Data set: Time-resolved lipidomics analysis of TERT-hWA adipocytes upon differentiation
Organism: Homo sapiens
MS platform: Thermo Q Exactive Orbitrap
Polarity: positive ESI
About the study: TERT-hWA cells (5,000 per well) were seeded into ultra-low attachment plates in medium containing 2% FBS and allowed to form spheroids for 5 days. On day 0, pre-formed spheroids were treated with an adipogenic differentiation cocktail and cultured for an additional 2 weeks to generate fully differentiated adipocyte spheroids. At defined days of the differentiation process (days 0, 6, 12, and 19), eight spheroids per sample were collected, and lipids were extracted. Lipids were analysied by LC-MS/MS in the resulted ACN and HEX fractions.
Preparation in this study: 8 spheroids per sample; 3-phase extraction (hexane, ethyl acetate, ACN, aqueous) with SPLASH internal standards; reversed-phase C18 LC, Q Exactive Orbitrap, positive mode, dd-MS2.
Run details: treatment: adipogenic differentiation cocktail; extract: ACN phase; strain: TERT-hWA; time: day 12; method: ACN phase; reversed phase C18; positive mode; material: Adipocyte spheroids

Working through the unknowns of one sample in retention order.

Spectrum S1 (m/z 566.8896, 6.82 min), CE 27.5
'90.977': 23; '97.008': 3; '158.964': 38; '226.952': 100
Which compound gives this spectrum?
Likely inorganic or metal-containing ion.

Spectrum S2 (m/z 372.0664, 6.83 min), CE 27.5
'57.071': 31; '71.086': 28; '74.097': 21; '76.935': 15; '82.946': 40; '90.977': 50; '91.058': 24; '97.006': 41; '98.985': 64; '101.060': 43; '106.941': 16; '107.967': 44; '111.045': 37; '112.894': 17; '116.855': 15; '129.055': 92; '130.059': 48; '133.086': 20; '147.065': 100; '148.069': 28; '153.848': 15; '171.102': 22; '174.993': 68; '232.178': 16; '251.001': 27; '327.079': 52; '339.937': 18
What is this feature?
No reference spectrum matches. No confident formula. Low-mass fragments fit 171.102 C9H15O3+, 147.065 C6H11O4+, 133.086 C6H13O3+, 129.055 C6H9O3+, 111.045 C6H7O2+, 101.060 C5H9O2+. Commonly read as 133.086 (polyethylene glycol unit), though other structures fit. The spectrum may be mixed.

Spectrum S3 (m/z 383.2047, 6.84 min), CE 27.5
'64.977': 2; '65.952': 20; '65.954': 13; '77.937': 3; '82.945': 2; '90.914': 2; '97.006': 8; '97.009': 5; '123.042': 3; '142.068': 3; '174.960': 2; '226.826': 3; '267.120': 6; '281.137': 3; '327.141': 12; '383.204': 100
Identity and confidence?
The ion is C18H32NaO7+. This scan alone may not settle the call.
